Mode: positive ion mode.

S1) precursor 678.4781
High at m/z 89.0597 [C4H9O2+]	133.0858 [C6H13O3+].
Mid at m/z 57.0703 [C4H9+]	71.0858 [C5H11+]	85.1012 [C6H13+]	87.0441 [C4H7O2+]	121.0647 [C8H9O+]	177.1121 [C8H17O4+]	247.2055 [C17H27O+]	291.2316 [C19H31O2+].
Identity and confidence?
Tentatively CCCCCCCCCc1ccc(OCCOCCOCCOCCOCCOCCOCCOCCOCCOCCO)cc1 or a related isomer (C35H64O11, [M+NH4]+). Confidence 0.52. RT = 411 s.
Structure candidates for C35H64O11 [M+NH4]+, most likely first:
  CCCCCCCCCc1ccc(OCCOCCOCCOCCOCCOCCOCCOCCOCCOCCO)cc1, p=0.18
  CCCCCCC(C)(C)c1ccc(OCCOCCOCCOCCOCCOCCOCCOCCOCCOCCO)cc1, p=0.14
  CC(C)CC(C)CC(C)c1ccc(OCCOCCOCCOCCOCCOCCOCCOCCOCCOCCO)cc1, p=0.06
  not listed, p=0.62

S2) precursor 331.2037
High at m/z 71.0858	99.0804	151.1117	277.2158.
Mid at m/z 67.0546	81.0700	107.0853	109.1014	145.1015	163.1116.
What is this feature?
Small ions: 163.1116 C11H15O+, 151.1117 C10H15O+, 145.1015 C11H13+, 109.1014 C8H13+, 107.0853 C8H11+, 99.0804 C6H11O+, 81.0700 C6H9+, 71.0858 C5H11+, 67.0546 C5H7+. Candidate ion formulas, none certain: C19H32KO2+, score 0.13. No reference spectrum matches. RT = 357 s

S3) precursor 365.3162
High at m/z 365.3160 [C22H41N2O2+ (precursor)].
Mid at m/z 69.0702 [C5H9+]	83.0856 [C6H11+]	95.0856 [C7H11+].
Low at m/z 57.0704 [C4H9+]	97.1012 [C7H13+]	109.1012 [C8H13+]	113.1072 [C6H13N2+]	114.0914 [C6H12NO+]	131.1180 [C6H15N2O+].
Annotation?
Tentative composition C22H41N2O2+. Confidence 0.70. RT = 338 s

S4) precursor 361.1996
High at m/z 361.1978 [C19H30NaO5+ (precursor)].
Mid at m/z 237.1098 [C11H18NaO4+].
Low at m/z 67.0545 [C5H7+]	69.0703 [C5H9+]	81.0700 [C6H9+]	95.0855 [C7H11+]	109.1012 [C8H13+]	121.1012 [C9H13+]	275.1622 [C15H24NaO3+ (C4H6O2 lost)]	279.2318.
Identity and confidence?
Tentative composition C19H30NaO5+. This ion alone may not settle the call. Confidence 0.84. RT = 349 s

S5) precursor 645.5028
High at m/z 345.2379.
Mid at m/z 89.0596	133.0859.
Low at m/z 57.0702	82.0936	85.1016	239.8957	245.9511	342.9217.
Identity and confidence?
Small ions: 133.0859 C6H13O3+, 89.0596 C4H9O2+, 85.1016 C6H13+, 57.0702 C4H9+. Commonly read as 89.0596 (polyethylene glycol unit), though other structures fit. Candidate ion formulas, none certain: C35H69N2O8+, score 0.12. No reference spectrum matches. RT = 421 s

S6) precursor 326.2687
High at m/z 76.0395 [C2H6NO2+].
Mid at m/z 69.0702 [C5H9+]	81.0700 [C6H9+]	83.0856 [C6H11+]	95.0855 [C7H11+]	97.1011 [C7H13+]	121.1011 [C9H13+]	135.1167 [C10H15+]	326.2689 [C19H36NO3+ (precursor)].
Low at m/z 233.2266 [C17H29+ (C2H7NO3 lost)].
Which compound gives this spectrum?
Probably FA 17:1 amide of glycine, C19H35NO3, as [M+H]+. Confidence 0.76. RT = 409 s

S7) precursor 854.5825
High at m/z 89.0598 [C4H9O2+]	133.0858 [C6H13O3+].
Mid at m/z 57.0703 [C4H9+]	71.0858 [C5H11+]	85.1013 [C6H13+]	87.0441 [C4H7O2+]	121.0647 [C8H9O+]	131.0702 [C6H11O3+]	247.2054 [C17H27O+]	291.2316 [C19H31O2+].
What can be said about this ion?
Tentatively CCCCCCCCCc1ccc(OCCOCCOCCOCCOCCOCCOCCOCCOCCOCCOCCOCCOCCOCCO)cc1 or a related isomer (C43H80O15, [M+NH4]+). Confidence 0.52. RT = 408 s.
Structure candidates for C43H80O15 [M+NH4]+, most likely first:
  CCCCCCCCCc1ccc(OCCOCCOCCOCCOCCOCCOCCOCCOCCOCCOCCOCCOCCOCCO)cc1, p=0.33
  CCC(C)CCC(CC)c1ccc(OCCOCCOCCOCCOCCOCCOCCOCCOCCOCCOCCOCCOCCOCCO)cc1, p=0.06
  CCCCCCC(C)(C)c1ccc(OCCOCCOCCOCCOCCOCCOCCOCCOCCOCCOCCOCCOCCOCCO)cc1, p=0.04
  not listed, p=0.57

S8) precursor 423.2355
High at m/z 423.2342 [C21H36NaO7+ (precursor)].
Mid at m/z 71.0857 [C5H11+]	195.0990 [C9H16NaO3+]	251.1250 [C12H20NaO4+].
Low at m/z 81.0698 [C6H9+]	95.0855 [C7H11+]	107.0852 [C8H11+]	109.1012 [C8H13+]	225.1270 [C16H17O+]	405.2747.
Best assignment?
Tentative composition C21H36NaO7+. This scan alone may not settle the call. Confidence 0.69. RT = 320 s

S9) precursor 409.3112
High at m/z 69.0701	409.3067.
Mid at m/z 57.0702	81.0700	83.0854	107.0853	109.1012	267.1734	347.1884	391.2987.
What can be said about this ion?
Small ions: 109.1012 C8H13+, 107.0853 C8H11+, 83.0854 C6H11+, 81.0700 C6H9+, 69.0701 C5H9+, 57.0702 C4H9+. Formula: undetermined. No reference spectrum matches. RT = 375 s

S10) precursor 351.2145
High at m/z 351.2129 [C18H32NaO5+ (precursor)].
Mid at m/z 71.0859 [C5H11+]	79.0544 [C6H7+]	81.0700 [C6H9+]	93.0698 [C7H9+]	95.0855 [C7H11+]	107.0854 [C8H11+]	133.1008 [C10H13+]	135.1167 [C10H15+]	259.2072.
Identity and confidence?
Tentative composition C18H32NaO5+. The call may need more than this one scan. Confidence 0.51. RT = 361 s

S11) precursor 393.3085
High at m/z 126.0525 [C4H9NNaO2+]	335.3031 [C19H40N2NaO+ (C2H2O2 lost)]	393.3083 [C21H42N2NaO3+ (precursor)].
Mid at m/z 268.2637 [C17H34NO+]	290.2454 [C17H33NNaO+].
Low at m/z 109.1012.
Annotation?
Likely Myristamidopropyl betaine, CCCCCCCCCCCCCC(=O)NCCC[N+](C)(C)CC(=O)[O-] or a close isomer (C21H42N2O3, [M+Na]+). Confidence 0.74. RT = 337 s.
Structure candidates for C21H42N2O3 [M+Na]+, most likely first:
  Myristamidopropyl betaine, CCCCCCCCCCCCCC(=O)NCCC[N+](C)(C)CC(=O)[O-], p=0.74
  not listed, p=0.26

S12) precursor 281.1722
High at m/z 281.1720 [C14H26NaO4+ (precursor)].
Mid at m/z 67.0546 [C5H7+]	69.0702 [C5H9+]	71.0858 [C5H11+]	81.0700 [C6H9+]	83.0857 [C6H11+]	95.0855 [C7H11+]	97.1010 [C7H13+]	107.0856 [C8H11+]	109.1012 [C8H13+].
Which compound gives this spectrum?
Likely formula C14H26O4 ([M+Na]+, ion C14H26NaO4+). Confidence 0.73. RT = 361 s.
Structure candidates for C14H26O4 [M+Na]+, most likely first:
  Tetradecanedioic acid, O=C(O)CCCCCCCCCCCCC(=O)O, p=0.17
  not listed, p=0.83

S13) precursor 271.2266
High at m/z 121.0647 [C8H9O+].
Mid at m/z 81.0702 [C6H9+]	85.1014 [C6H13+]	89.0597	93.0698 [C7H9+]	95.0854 [C7H11+]	113.0962 [C7H13O+]	133.0857	165.0908	253.1944.
What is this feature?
Tentative composition C16H31O3+. Confidence 0.88. RT = 389 s

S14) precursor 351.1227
High at m/z 147.1167	259.2055.
Mid at m/z 93.0699 [C7H9+]	119.0855 [C9H11+]	121.1011 [C9H13+]	133.1011 [C10H13+]	135.1167	161.1324	241.1949	319.0964 [C20H15O4+ (CH4O lost)].
Identity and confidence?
Tentative composition C21H19O5+. Confidence 0.71. RT = 336 s

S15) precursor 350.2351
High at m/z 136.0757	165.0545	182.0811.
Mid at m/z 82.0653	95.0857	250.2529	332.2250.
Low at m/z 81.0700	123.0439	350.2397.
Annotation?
Neutral losses: H2O to 332.2250. Candidate ion formulas, none certain: C17H36NO4S+, score 0.85. If right, neutral C17H35NO4S, [M+H]+. Under C17H36NO4S+: fragment formulas: 332.2250 C17H34NO3S+, 250.2529 C17H32N+, 136.0757 C8H10NO+, 123.0439 C7H7O2+, 95.0857 C7H11+, 82.0653 C5H8N+, 81.0700 C6H9+. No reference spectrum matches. RT = 336 s

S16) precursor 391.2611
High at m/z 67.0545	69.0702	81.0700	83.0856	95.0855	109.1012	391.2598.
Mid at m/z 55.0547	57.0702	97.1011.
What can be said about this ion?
Small ions: 109.1012 C8H13+, 97.1011 C7H13+, 95.0855 C7H11+, 83.0856 C6H11+, 81.0700 C6H9+, 69.0702 C5H9+, 67.0545 C5H7+, 57.0702 C4H9+. Formula: undetermined. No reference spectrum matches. RT = 401 s

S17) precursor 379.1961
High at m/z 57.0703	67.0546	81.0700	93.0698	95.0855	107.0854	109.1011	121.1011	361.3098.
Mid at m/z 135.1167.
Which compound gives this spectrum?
Small ions: 135.1167 C10H15+, 121.1011 C9H13+, 109.1011 C8H13+, 107.0854 C8H11+, 95.0855 C7H11+, 93.0698 C7H9+, 81.0700 C6H9+, 67.0546 C5H7+. Formula: undetermined. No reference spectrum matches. RT = 327 s

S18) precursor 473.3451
High at m/z 473.3472 [C24H50NaO7+ (precursor)].
Mid at m/z 57.0704 [C4H9+]	71.0858 [C5H11+]	83.0856 [C6H11+]	89.0597	133.0858.
Low at m/z 69.0702 [C5H9+]	177.1133	437.3048	455.3166.
Annotation?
Tentatively Hexaethylene glycol monododecyl ether, CCCCCCCCCCCCOCCOCCOCCOCCOCCOCCO or a related isomer (C24H50O7, [M+Na]+). Likely class: Organooxygen compounds. This ion alone may not settle the call. Confidence 0.52. RT = 431 s

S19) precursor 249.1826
High at m/z 249.1828 [C14H26NaO2+ (precursor)].
Mid at m/z 81.0701 [C6H9+]	95.0856 [C7H11+].
Low at m/z 93.0697 [C7H9+]	107.0856 [C8H11+]	109.1011 [C8H13+]	119.0854 [C9H11+]	121.1009 [C9H13+]	131.0854	159.0805.
Which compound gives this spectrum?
Likely formula C14H26O2 ([M+Na]+, ion C14H26NaO2+). This ion alone may not settle the call. Confidence 0.85. RT = 334 s

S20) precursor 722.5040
High at m/z 89.0597 [C4H9O2+]	133.0858 [C6H13O3+].
Mid at m/z 57.0704 [C4H9+]	71.0858 [C5H11+]	85.1012 [C6H13+]	87.0441 [C4H7O2+]	121.0647 [C8H9O+]	177.1121 [C8H17O4+]	247.2054 [C17H27O+]	291.2316 [C19H31O2+].
What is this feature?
Tentatively CCCCCCCCCc1ccc(OCCOCCOCCOCCOCCOCCOCCOCCOCCOCCOCCO)cc1 or a related isomer (C37H68O12, [M+NH4]+). Confidence 0.53. RT = 410 s.
Structure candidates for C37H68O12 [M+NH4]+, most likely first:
  CCCCCCCCCc1ccc(OCCOCCOCCOCCOCCOCCOCCOCCOCCOCCOCCO)cc1, p=0.37
  CCCCCCC(C)(C)c1ccc(OCCOCCOCCOCCOCCOCCOCCOCCOCCOCCOCCO)cc1, p=0.11
  CCC(C)CCC(CC)c1ccc(OCCOCCOCCOCCOCCOCCOCCOCCOCCOCCOCCO)cc1, p=0.06
  not listed, p=0.46

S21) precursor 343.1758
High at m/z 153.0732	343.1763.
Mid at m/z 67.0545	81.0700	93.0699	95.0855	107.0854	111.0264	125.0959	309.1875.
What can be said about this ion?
Neutral losses: H2S to 309.1875. Candidate ion formulas, none certain: C18H31O2S2+, score 0.73. Under C18H31O2S2+: peaks explained: 309.1875 C18H29O2S+, 153.0732 C9H13S+, 125.0959 C8H13O+, 111.0264 C6H7S+, 107.0854 C8H11+, 95.0855 C7H11+, 93.0699 C7H9+, 81.0700 C6H9+, 67.0545 C5H7+. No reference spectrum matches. RT = 424 s

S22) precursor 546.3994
High at m/z 89.0597	133.0858.
Mid at m/z 57.0703 [C4H9+]	71.0858 [C5H11+]	85.1012 [C6H13+]	121.0647 [C8H9O+]	165.0909 [C10H13O2+]	177.1122	247.2055 [C17H27O+]	291.2314 [C19H31O2+].
Annotation?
Tentatively CCCCCCCCCc1ccc(OCCOCCOCCOCCOCCOCCOCCO)cc1 or a related isomer (C29H52O8, [M+NH4]+). Likely class: Benzene and substituted derivatives. Confidence 0.52. RT = 415 s.
Structure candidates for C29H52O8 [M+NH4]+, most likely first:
  CCCCCCCCCc1ccc(OCCOCCOCCOCCOCCOCCOCCO)cc1, p=0.22
  CCCCCCC(C)(C)c1ccc(OCCOCCOCCOCCOCCOCCOCCO)cc1, p=0.18
  not listed, p=0.60

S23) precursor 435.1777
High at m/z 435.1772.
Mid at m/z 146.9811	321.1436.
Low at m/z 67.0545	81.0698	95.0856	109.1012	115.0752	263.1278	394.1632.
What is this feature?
Small ions: 115.0752 C6H11O2+, 109.1012 C8H13+, 95.0856 C7H11+, 81.0698 C6H9+, 67.0545 C5H7+. Formula: undetermined. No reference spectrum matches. RT = 372 s

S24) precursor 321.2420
High at m/z 321.2412 [C20H33O3+ (precursor)].
Mid at m/z 95.0854 [C7H11+]	123.0802 [C8H11O+]	179.1430 [C12H19O+]	265.1806 [C16H25O3+ (C4H8 lost)].
Low at m/z 81.0698 [C6H9+]	93.0697 [C7H9+]	109.1009 [C8H13+]	121.1009 [C9H13+]	303.2328.
Which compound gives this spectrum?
Tentatively the lipid FA 20:4;O (C20H32O3, [M+H]+). Confidence 0.51. RT = 387 s

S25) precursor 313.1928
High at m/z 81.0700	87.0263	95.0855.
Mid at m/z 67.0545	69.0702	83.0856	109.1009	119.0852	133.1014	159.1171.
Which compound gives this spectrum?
Small ions: 159.1171 C12H15+, 133.1014 C10H13+, 119.0852 C9H11+, 109.1009 C8H13+, 95.0855 C7H11+, 83.0856 C6H11+, 81.0700 C6H9+, 69.0702 C5H9+, 67.0545 C5H7+. Formula: undetermined. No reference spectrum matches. RT = 346 s

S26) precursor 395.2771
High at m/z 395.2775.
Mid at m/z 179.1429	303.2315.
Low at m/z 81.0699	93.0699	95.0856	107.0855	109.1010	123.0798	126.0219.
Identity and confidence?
Small ions: 109.1010 C8H13+, 107.0855 C8H11+, 95.0856 C7H11+, 93.0699 C7H9+, 81.0699 C6H9+. Formula: undetermined. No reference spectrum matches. RT = 361 s

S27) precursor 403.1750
High at m/z 167.0702 [C9H11O3+].
Mid at m/z 193.0859 [C11H13O3+]	403.1707 [C22H27O7+ (precursor)].
Low at m/z 95.9423	135.1164 [C10H15+]	149.0971	181.0498 [C9H9O4+]	203.1826	385.3128.
What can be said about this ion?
Tentative composition C22H27O7+. Confidence 0.87. RT = 332 s

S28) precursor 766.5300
High at m/z 89.0597 [C4H9O2+]	133.0858 [C6H13O3+].
Mid at m/z 57.0703 [C4H9+]	71.0858 [C5H11+]	85.1012 [C6H13+]	87.0441 [C4H7O2+]	177.1122 [C8H17O4+]	247.2057 [C17H27O+]	291.2314 [C19H31O2+].
Low at m/z 147.0805 [C10H11O+].
Best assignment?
Tentatively CCCCCCCCCc1ccc(OCCOCCOCCOCCOCCOCCOCCOCCOCCOCCOCCOCCO)cc1 or a related isomer (C39H72O13, [M+NH4]+). Confidence 0.52. RT = 411 s.
Structure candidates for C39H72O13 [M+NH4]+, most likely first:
  CCCCCCCCCc1ccc(OCCOCCOCCOCCOCCOCCOCCOCCOCCOCCOCCOCCO)cc1, p=0.33
  CCCCCCC(C)(C)c1ccc(OCCOCCOCCOCCOCCOCCOCCOCCOCCOCCOCCOCCO)cc1, p=0.04
  not listed, p=0.63

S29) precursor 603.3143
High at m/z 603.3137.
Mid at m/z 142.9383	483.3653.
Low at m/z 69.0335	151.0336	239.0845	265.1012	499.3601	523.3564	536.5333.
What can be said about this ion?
Neutral losses: SO3 to 523.3564. Small ions: 69.0335 C4H5O+. Formula: undetermined. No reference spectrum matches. RT = 441 s

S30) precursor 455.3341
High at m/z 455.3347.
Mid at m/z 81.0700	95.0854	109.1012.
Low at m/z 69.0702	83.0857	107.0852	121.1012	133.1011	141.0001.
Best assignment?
Small ions: 133.1011 C10H13+, 121.1012 C9H13+, 109.1012 C8H13+, 107.0852 C8H11+, 95.0854 C7H11+, 83.0857 C6H11+, 81.0700 C6H9+, 69.0702 C5H9+. Candidate ion formulas, none certain: C24H48NaO6+, score 0.21; C30H47OS+, score 0.12. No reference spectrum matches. RT = 331 s

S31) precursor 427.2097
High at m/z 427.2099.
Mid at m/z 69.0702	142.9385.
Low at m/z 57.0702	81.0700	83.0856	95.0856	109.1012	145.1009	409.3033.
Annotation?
Small ions: 145.1009 C11H13+, 109.1012 C8H13+, 95.0856 C7H11+, 83.0856 C6H11+, 81.0700 C6H9+, 69.0702 C5H9+, 57.0702 C4H9+. Formula: undetermined. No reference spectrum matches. RT = 425 s

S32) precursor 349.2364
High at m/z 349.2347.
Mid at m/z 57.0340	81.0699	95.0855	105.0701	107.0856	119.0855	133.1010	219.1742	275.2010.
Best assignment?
Small ions: 133.1010 C10H13+, 119.0855 C9H11+, 107.0856 C8H11+, 105.0701 C8H9+, 95.0855 C7H11+, 81.0699 C6H9+. Candidate ion formulas, none certain: C21H33O4+, score 0.42. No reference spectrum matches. RT = 342 s

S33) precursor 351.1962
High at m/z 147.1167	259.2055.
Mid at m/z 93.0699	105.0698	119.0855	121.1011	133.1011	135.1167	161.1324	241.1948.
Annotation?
Small ions: 161.1324 C12H17+, 147.1167 C11H15+, 135.1167 C10H15+, 133.1011 C10H13+, 121.1011 C9H13+, 119.0855 C9H11+, 105.0698 C8H9+, 93.0699 C7H9+. Candidate ion formulas, none certain: C23H27O3+, score 0.36. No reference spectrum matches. RT = 338 s

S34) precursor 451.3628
High at m/z 89.0597.
Mid at m/z 57.0703 [C4H9+]	71.0858 [C5H11+]	85.1013 [C6H13+]	133.0858.
Low at m/z 69.0702	73.0649 [C4H9O+]	97.1012 [C7H13+]	107.0704 [C4H11O3+]	177.1122.
Annotation?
Tentatively Hexaethylene glycol monododecyl ether, CCCCCCCCCCCCOCCOCCOCCOCCOCCOCCO or a related isomer (C24H50O7, [M+H]+). Confidence 0.56. RT = 390 s.
Structure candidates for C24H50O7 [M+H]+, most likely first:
  Hexaethylene glycol monododecyl ether, CCCCCCCCCCCCOCCOCCOCCOCCOCCOCCO, p=0.56
  not listed, p=0.44

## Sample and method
Source given for the study: environmental samples
Mass spectrometer: Q Exactive
Method: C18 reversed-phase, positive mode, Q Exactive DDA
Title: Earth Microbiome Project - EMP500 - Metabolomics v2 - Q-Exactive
